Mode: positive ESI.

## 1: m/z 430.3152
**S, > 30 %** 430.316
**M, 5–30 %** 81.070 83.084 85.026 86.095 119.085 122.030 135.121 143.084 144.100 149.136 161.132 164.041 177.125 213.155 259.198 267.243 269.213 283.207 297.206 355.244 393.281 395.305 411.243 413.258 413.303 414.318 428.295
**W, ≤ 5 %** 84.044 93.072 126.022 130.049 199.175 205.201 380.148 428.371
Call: Low-mass fragments fit 86.095 C5H12N+, 81.070 C6H9+. Often a marker: 86.095 (leucine or isoleucine immonium); isomers are possible. Eluted at 6.1 min.

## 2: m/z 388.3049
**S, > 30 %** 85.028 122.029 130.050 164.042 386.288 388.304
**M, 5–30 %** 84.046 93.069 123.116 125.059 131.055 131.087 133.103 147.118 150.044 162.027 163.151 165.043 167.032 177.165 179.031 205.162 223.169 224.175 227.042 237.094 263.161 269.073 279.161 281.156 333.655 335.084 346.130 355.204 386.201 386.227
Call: Low-mass fragments fit 130.050 C5H8NO3+, 84.046 C4H6NO+. Often a marker: 84.046 (glutamate or glutamine fragment); isomers are possible. Eluted at 6.1 min.

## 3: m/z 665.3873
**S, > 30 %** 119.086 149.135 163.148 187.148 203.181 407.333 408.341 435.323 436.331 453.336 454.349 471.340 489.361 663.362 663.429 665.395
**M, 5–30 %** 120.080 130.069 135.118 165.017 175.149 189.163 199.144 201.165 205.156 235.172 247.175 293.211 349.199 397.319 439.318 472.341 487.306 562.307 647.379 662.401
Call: Precursor loses H2O to 647.379. Low-mass fragments fit 163.148 C12H19+, 135.118 C10H15+, 119.086 C9H11+. Eluted at 6.2 min.

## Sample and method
Organism or sample type: Mus musculus
Acquired on: maXis
Sample: genotype: Iga knockout; strain: C57Bl/6; health: NASH, obesity, HCC, no IgA, ABX; antibiotics: ampicillin, vancomycin, neomycin, metronidazole; method: reverse phase C18, ESI positive, maXis Impact HD; material: feces; time: 11 months; treatment: high-fat diet; extract: ethanol-water (9:1)
Project: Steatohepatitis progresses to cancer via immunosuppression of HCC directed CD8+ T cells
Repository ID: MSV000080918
